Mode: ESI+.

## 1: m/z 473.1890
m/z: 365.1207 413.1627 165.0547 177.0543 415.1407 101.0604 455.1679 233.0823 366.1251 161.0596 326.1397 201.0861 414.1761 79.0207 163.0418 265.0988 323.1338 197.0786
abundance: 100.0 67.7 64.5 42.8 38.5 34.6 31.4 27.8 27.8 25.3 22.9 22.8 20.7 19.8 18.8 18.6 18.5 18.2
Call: Unknown. Retention 458 s.

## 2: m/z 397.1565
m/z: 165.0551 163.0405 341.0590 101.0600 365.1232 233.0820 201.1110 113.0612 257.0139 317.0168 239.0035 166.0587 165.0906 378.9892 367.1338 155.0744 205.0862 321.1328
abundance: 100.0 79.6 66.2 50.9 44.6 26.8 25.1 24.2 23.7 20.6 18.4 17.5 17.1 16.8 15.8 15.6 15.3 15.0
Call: Low-mass fragments fit 113.0612 C6H9O2+. Retention 460 s.

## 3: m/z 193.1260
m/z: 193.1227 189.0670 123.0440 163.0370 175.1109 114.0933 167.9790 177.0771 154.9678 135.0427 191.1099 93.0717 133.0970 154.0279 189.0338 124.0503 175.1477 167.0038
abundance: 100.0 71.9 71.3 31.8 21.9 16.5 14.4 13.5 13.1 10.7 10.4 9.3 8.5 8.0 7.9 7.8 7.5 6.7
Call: No annotation. Retention 464 s.

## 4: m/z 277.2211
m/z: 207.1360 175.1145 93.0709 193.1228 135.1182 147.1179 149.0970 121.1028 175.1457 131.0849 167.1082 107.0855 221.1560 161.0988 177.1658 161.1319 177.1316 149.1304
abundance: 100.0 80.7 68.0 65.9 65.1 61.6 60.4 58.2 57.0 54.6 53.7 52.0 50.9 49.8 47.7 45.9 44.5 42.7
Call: Neutral losses: C4H8 to 221.1560. Retention 466 s.

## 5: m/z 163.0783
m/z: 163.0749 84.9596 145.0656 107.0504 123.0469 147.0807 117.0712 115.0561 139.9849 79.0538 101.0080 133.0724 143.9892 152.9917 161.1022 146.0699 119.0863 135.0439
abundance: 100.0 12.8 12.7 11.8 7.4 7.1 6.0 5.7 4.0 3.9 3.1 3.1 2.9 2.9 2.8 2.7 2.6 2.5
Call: Neutral losses: CH2O2 to 117.0712. Low-mass fragments fit 117.0712 C9H9+, 107.0504 C7H7O+. Retention 468 s.

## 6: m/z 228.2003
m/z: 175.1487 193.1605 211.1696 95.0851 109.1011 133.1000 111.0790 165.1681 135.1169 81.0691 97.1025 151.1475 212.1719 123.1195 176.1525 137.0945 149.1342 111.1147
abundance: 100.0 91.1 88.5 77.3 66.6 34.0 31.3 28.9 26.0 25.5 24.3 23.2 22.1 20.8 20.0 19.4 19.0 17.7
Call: No confident match or formula. Retention 468 s.

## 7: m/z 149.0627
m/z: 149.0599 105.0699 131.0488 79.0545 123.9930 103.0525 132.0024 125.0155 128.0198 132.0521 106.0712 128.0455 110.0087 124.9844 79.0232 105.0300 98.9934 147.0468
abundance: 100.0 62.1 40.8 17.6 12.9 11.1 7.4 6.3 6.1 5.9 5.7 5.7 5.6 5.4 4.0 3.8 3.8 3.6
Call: No confident match or formula. Retention 472 s.

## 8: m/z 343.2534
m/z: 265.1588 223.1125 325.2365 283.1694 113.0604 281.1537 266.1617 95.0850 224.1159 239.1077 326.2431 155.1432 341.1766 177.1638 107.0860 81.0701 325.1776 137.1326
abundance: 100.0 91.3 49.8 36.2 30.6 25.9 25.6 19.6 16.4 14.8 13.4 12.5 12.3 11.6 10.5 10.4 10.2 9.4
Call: Low-mass fragments fit 137.1326 C10H17+, 107.0860 C8H11+, 81.0701 C6H9+. Retention 478 s.

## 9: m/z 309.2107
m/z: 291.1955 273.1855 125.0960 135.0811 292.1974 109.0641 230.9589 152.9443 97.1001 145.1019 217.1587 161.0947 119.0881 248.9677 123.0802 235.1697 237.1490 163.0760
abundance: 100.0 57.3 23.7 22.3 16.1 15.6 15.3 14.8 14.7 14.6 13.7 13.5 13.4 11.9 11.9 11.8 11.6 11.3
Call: Low-mass fragments fit 145.1019 C11H13+, 97.1001 C7H13+. Retention 484 s.

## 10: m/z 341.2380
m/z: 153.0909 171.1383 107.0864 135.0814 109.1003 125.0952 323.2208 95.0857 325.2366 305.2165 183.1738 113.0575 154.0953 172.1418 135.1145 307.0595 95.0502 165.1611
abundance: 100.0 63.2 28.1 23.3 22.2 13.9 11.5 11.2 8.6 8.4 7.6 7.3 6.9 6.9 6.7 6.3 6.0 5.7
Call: Low-mass fragments fit 135.0814 C9H11O+, 107.0864 C8H11+, 95.0857 C7H11+, 95.0502 C6H7O+. Retention 491 s.

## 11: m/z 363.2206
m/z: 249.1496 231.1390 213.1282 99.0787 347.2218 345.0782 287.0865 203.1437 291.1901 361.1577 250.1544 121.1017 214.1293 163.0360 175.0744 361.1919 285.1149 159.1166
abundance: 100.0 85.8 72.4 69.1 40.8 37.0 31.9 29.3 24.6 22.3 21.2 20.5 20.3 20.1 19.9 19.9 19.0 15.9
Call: Best ion formula, uncertain: C21H31O5+. Retention 492 s.

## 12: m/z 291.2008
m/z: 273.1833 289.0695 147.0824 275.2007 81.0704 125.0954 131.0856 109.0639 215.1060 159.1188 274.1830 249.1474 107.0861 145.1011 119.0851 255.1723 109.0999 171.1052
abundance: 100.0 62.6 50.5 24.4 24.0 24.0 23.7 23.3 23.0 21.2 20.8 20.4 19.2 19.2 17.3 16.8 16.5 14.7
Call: Low-mass fragments fit 81.0704 C6H9+. Retention 492 s.

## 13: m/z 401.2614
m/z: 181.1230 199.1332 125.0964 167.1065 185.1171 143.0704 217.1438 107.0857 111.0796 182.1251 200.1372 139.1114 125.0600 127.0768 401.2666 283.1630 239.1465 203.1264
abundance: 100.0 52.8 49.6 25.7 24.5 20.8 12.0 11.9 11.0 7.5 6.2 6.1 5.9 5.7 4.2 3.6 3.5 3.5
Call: Low-mass fragments fit 127.0768 C7H11O2+, 107.0857 C8H11+. Retention 503 s.

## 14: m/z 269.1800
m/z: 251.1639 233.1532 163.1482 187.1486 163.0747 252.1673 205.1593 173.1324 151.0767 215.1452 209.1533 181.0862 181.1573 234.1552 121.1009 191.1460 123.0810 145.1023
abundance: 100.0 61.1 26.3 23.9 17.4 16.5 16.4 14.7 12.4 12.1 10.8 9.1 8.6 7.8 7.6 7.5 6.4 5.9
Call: Low-mass fragments fit 163.1482 C12H19+. Retention 507 s.

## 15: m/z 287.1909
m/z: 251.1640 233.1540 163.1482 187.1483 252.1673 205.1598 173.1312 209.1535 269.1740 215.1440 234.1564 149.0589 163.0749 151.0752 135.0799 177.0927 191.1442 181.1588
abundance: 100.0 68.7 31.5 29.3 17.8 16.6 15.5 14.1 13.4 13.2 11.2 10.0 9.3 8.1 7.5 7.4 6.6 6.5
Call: Low-mass fragments fit 163.1482 C12H19+. Retention 508 s.

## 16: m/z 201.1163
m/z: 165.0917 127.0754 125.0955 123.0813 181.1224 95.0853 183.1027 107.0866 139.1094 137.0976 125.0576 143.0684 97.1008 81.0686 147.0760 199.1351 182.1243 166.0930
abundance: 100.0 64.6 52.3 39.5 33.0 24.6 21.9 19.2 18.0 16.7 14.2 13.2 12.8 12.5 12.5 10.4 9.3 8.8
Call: Low-mass fragments fit 107.0866 C8H11+, 97.1008 C7H13+. Retention 508 s.

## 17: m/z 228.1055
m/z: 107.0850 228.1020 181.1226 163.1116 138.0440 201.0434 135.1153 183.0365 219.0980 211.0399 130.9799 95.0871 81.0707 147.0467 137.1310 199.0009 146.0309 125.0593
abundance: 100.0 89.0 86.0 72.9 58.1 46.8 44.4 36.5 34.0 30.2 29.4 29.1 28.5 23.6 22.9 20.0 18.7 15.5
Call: Low-mass fragments fit 81.0707 C6H9+. Tentative formulas, best first: C11H18NO2S+ (score 0.34, explains 41%). Retention 509 s.

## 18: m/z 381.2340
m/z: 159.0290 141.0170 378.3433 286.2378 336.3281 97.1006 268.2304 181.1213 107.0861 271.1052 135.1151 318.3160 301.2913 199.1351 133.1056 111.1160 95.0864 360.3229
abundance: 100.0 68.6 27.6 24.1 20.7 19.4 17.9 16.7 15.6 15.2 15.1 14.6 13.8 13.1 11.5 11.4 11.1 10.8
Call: Low-mass fragments fit 111.1160 C8H15+, 107.0861 C8H11+, 97.1006 C7H13+, 95.0864 C7H11+. Retention 510 s.

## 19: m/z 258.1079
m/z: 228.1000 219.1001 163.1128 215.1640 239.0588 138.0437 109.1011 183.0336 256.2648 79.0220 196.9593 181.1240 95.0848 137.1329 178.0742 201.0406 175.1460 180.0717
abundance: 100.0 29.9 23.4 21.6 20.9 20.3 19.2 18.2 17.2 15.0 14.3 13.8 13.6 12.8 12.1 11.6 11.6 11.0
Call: Low-mass fragments fit 109.1011 C8H13+. Retention 511 s.

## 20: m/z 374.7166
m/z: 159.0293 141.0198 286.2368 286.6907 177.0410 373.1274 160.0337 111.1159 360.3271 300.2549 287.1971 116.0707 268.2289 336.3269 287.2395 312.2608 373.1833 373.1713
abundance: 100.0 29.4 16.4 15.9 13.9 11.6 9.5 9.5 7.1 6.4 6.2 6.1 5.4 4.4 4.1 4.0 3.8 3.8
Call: Low-mass fragments fit 116.0707 C5H10NO2+, 111.1159 C8H15+. Retention 512 s.

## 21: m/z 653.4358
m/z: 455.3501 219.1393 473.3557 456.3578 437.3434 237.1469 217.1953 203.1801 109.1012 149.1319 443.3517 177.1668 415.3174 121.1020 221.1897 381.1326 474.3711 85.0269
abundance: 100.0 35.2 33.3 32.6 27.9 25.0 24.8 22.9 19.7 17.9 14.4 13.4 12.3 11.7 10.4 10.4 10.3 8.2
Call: Low-mass fragments fit 121.1020 C9H13+, 109.1012 C8H13+. Retention 519 s.

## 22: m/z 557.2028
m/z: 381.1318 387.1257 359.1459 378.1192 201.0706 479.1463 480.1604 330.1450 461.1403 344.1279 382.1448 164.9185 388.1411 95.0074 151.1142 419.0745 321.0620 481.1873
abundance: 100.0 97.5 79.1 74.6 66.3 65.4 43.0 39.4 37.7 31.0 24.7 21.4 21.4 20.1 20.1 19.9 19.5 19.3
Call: Not annotated. Retention 519 s.

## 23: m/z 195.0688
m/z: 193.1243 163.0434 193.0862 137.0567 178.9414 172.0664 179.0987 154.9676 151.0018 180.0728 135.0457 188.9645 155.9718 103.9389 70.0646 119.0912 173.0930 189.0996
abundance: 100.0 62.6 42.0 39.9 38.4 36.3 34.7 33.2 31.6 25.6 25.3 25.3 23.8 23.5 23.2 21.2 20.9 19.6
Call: Neutral losses: C2H4O2 to 135.0457. Retention 520 s.

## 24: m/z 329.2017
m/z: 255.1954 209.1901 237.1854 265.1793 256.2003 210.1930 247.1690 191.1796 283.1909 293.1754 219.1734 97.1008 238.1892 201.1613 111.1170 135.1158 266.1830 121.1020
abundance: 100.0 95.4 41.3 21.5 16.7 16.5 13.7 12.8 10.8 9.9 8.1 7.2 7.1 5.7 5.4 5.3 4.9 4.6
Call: Low-mass fragments fit 111.1170 C8H15+, 97.1008 C7H13+. Retention 522 s.

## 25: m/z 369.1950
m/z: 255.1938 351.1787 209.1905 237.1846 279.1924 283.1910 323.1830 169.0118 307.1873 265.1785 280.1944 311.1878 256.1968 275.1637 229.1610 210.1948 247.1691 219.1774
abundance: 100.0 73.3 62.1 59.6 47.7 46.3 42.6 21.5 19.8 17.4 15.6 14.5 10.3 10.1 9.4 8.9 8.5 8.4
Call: Neutral losses: C3H2O3 to 283.1910. Retention 524 s.

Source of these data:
MS platform: Maxis II HD Bruker q-TOF
Study design: A spectral library dataset of NIH natural products plate 15 acquired with different MS/MS precursor filtering (isolation) windows from 0.5 to 10 Da. The design tests how window width affects acquisition; blanks are included.
Material: NIH natural products library plate 15
Method: filtering window 5 Da
Title: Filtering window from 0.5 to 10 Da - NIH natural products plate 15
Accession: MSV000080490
